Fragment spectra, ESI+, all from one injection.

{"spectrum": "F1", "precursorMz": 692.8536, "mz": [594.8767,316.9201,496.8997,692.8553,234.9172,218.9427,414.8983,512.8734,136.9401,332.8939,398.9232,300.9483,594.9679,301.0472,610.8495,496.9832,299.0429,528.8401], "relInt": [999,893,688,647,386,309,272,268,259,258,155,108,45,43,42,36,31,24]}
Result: Likely inorganic or metal-containing ion. Retention time: 27 s.

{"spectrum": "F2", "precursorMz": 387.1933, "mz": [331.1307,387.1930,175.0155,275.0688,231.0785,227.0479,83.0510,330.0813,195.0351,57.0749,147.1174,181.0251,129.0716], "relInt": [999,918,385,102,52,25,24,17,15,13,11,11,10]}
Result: Neutral losses: C4H8 to 331.1307. Formula candidates: C19H32O6P+ (81% of fragment height). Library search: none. Retention time: 43 s.

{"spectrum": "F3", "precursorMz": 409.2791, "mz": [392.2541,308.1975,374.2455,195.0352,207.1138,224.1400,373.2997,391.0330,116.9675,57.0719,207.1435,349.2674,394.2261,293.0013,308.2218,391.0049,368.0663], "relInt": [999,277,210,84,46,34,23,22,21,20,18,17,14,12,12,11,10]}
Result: Best ion formula, uncertain: C21H37N4O4+. Retention time: 51 s.
Structure candidates for C21H33N3O4 [M+NH4]+, most likely first: CC(C)(C)C(=O)Nc1cc(NC(=O)C(C)(C)C)c(O)c(NC(=O)C(C)(C)C)c1 (in silico): 17%; something else: 83%
Peak assignments: 207.1138 C11H15N2O2+; 308.1975 C16H26N3O3+; 374.2455 C21H32N3O3+ (loss of H2O + NH3); 392.2541 C21H34N3O4+ (loss of NH3)

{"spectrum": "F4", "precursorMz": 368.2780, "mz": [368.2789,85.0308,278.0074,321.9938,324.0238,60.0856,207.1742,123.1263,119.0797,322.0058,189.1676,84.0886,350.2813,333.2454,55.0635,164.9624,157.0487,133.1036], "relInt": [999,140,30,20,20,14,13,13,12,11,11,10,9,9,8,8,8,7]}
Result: Best ion formula, uncertain: C21H38NO4+. This scan alone may not settle the call. Retention time: 38 s.

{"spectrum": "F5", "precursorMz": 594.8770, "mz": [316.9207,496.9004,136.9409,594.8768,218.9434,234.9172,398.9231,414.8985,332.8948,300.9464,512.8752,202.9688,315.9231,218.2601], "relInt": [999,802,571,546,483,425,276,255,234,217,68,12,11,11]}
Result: Likely inorganic or metal-containing ion. Retention time: 26 s.

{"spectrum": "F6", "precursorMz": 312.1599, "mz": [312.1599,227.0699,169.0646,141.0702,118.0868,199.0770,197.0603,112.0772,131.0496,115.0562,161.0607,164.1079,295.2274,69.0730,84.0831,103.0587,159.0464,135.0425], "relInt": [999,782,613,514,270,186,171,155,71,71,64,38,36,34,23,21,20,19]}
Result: [M+H]+ of C19H21NO3, probably Piperettine, O=C(C=CC=CC=Cc1ccc2c(c1)OCO2)N1CCCCC1. Class: Benzodioxoles. Retention time: 48 s.
Structure candidates for C19H21NO3 [M+H]+, most likely first: Piperettine, O=C(C=CC=CC=Cc1ccc2c(c1)OCO2)N1CCCCC1: 71%; something else: 29%
Peak assignments: 118.0868 C5H12NO2+; 131.0496 C9H7O+; 141.0702 C11H9+; 161.0607 C10H9O2+; 164.1079 C10H14NO+; 169.0646 C12H9O+; 197.0603 C13H9O2+; 199.0770 C13H11O2+; 227.0699 C14H11O3+ (loss of C5H11N); 312.1599 C19H22NO3+ (precursor)

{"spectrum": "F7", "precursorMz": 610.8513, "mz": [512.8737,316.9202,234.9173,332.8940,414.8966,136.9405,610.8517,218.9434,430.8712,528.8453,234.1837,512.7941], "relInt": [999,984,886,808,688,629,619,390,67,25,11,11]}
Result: Likely inorganic or metal-containing ion. Retention time: 26 s.

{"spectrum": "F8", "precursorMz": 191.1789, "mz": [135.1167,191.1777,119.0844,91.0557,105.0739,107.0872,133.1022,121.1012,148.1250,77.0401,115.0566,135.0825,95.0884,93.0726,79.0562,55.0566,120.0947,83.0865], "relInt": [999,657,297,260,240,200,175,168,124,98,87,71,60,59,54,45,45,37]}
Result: Neutral losses: C4H8 to 135.1167. Low-mass fragments fit 135.1167 C10H15+, 133.1022 C10H13+, 121.1012 C9H13+. Formula candidates: C14H23+ (35% of fragment height). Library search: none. Retention time: 52 s.

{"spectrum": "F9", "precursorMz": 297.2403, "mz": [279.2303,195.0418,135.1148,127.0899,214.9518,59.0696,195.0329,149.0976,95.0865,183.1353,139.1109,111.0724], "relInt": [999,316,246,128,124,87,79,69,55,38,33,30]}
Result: The ion is C18H33O3+. This scan alone may not settle the call. Retention time: 50 s.

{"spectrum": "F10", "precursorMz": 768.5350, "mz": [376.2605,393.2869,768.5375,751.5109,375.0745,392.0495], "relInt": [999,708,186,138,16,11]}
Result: Best ion formula, uncertain: C42H70N7O6+. This ion alone may not settle the call. Retention time: 34 s.
Peak assignments: 376.2605 C21H34N3O3+; 393.2869 C21H37N4O3+; 751.5109 C42H67N6O6+ (loss of NH3); 768.5375 C42H70N7O6+ (precursor)

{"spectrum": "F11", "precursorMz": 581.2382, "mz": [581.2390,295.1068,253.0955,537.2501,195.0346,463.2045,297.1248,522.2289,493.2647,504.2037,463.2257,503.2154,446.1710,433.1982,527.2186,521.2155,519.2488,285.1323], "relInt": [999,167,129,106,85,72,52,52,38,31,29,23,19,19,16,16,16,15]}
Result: Best ion formula, uncertain: C33H33N4O6+. Class: Tetrapyrroles and derivatives. This scan alone may not settle the call. Retention time: 36 s.
Peak assignments: 253.0955 C12H15NO5+•; 295.1068 C17H15N2O3+; 297.1248 C17H17N2O3+; 433.1982 C25H27N3O4+•; 446.1710 C25H24N3O5+; 463.2045 C30H27N2O3+; 527.2186 C31H31N2O6+ (loss of C2H2N2); 537.2501 C32H33N4O4+ (loss of CO2); 581.2390 C33H33N4O6+ (precursor)

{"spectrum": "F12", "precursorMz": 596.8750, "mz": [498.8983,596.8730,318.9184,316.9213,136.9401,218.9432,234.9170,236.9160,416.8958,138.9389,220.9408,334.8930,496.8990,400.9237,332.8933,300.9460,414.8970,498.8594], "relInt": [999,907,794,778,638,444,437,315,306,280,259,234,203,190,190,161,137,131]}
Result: Likely inorganic or metal-containing ion. Retention time: 26 s.

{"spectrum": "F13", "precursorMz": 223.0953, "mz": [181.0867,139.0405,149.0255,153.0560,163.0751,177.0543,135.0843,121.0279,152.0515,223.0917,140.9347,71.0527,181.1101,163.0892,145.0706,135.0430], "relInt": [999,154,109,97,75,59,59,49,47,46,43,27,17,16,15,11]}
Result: The ion is C12H15O4+. This scan alone may not settle the call. Retention time: 27 s.
Structure candidates for C12H16O5 [M+H-H2O]+, most likely first: CMPF, CCCc1oc(CCC(=O)O)c(C(=O)O)c1C: 30%; something else: 70%
Peak assignments: 121.0279 C7H5O2+; 163.0751 C10H11O2+ (loss of C2H4O2); 177.0543 C10H9O3+ (loss of C2H6O); 181.0867 C10H13O3+ (loss of C2H2O)

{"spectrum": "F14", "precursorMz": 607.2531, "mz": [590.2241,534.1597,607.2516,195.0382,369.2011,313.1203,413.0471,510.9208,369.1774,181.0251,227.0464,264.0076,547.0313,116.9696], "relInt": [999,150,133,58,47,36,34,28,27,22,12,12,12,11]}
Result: No formula scored well. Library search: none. Retention time: 52 s.

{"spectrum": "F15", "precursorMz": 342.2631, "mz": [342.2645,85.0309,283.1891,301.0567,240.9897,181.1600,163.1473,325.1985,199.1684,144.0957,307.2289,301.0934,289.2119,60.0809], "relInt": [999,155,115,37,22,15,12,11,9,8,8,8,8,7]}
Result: Best ion formula, uncertain: C19H36NO4+. This spectrum alone may not be enough to confirm it. Retention time: 32 s.

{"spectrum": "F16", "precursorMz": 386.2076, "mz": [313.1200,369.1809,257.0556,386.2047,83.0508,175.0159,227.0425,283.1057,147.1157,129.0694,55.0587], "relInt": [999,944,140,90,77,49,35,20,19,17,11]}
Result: Formula candidates: C21H28N3O4+ (70% of fragment height). If C21H28N3O4+: fragment formulas: 369.1809 C21H25N2O4+, 313.1200 C17H17N2O4+, 257.0556 C13H9N2O4+. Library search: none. Retention time: 50 s.

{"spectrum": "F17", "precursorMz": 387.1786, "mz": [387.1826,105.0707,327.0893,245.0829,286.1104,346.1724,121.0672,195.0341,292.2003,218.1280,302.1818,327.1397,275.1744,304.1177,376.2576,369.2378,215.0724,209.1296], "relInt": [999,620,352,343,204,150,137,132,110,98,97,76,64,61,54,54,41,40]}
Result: Best ion formula, uncertain: C22H27O6+. Retention time: 33 s.

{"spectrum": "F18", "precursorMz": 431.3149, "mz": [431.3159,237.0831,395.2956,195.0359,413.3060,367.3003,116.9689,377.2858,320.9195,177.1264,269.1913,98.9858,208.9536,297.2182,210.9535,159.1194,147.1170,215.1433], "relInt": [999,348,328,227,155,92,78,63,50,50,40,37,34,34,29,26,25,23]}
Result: Best ion formula, uncertain: C27H43O4+. This scan alone may not settle the call. Retention time: 46 s.

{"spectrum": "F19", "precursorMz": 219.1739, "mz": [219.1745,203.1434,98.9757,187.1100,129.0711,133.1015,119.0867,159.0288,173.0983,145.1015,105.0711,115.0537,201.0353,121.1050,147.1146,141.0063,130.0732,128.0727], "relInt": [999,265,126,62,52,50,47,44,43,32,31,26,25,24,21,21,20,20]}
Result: Best ion formula, uncertain: C15H23O+. This spectrum alone may not be enough to confirm it. Retention time: 35 s.
Structure candidates for C15H24O2 [M+H-H2O]+, most likely first: 3,5-Di-tert-butyl-4-hydroxybenzyl alcohol, CC(C)(C)c1cc(CO)cc(C(C)(C)C)c1O: 30%; something else: 70%
Peak assignments: 105.0711 C8H9+; 115.0537 C9H7+; 119.0867 C9H11+; 133.1015 C10H13+ (loss of C5H10O); 145.1015 C11H13+ (loss of C4H10O); 203.1434 C14H19O+ (loss of CH4); 219.1745 C15H23O+ (precursor)

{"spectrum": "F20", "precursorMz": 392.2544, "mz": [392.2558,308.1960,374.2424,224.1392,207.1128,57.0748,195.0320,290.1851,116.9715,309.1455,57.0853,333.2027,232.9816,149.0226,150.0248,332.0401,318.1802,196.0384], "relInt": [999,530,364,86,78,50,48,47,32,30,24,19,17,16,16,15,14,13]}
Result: Likely formula C21H33N3O4 ([M+H]+, ion C21H34N3O4+). Retention time: 50 s.
Structure candidates for C21H33N3O4 [M+H]+, most likely first: CC(C)(C)C(=O)Nc1cc(NC(=O)C(C)(C)C)c(O)c(NC(=O)C(C)(C)C)c1 (in silico): 19%; something else: 81%
Peak assignments: 207.1128 C11H15N2O2+; 224.1392 C11H18N3O2+; 308.1960 C16H26N3O3+ (loss of C5H8O); 374.2424 C21H32N3O3+ (loss of H2O); 392.2558 C21H34N3O4+ (precursor)

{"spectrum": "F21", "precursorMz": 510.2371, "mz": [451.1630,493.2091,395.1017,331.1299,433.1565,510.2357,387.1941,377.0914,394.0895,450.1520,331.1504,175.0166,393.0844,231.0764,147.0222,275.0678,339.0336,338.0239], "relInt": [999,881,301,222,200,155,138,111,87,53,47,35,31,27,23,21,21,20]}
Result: Likely formula C22H38O8P2 ([M+NH4]+, ion C22H42NO8P2+). This scan alone may not settle the call. Retention time: 51 s.
Peak assignments: 395.1017 C15H25O8P2+; 433.1565 C19H31O7P2+ (loss of C3H11NO); 451.1630 C19H33O8P2+ (loss of C3H9N); 510.2357 C22H42NO8P2+ (precursor)

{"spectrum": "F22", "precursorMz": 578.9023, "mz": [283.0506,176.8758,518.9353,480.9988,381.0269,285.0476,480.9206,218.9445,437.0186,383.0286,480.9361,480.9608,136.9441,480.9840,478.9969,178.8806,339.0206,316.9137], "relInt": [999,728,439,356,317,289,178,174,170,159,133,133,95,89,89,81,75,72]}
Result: Likely inorganic or metal-containing ion. This scan alone may not settle the call. Retention time: 29 s.

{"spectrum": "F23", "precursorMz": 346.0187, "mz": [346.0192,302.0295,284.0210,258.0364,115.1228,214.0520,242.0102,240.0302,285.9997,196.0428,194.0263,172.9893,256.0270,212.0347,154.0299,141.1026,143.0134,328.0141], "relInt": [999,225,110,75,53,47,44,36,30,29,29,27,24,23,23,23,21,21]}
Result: Likely metal adduct ion. Retention time: 33 s.

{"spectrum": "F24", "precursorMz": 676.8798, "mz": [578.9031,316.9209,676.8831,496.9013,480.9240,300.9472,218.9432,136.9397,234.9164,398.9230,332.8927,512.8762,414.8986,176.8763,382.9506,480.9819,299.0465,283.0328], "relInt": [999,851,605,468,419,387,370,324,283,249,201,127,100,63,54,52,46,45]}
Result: Likely inorganic or metal-containing ion. Retention time: 27 s.

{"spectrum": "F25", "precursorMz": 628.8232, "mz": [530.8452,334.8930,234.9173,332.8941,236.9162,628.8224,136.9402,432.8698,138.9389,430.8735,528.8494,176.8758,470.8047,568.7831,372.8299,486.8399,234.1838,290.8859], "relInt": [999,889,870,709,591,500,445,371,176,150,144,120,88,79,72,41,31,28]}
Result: Likely inorganic or metal-containing ion. Retention time: 26 s.

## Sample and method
Organism: Homo sapiens
Material: plasma
Method: QTOF positive mode
Title: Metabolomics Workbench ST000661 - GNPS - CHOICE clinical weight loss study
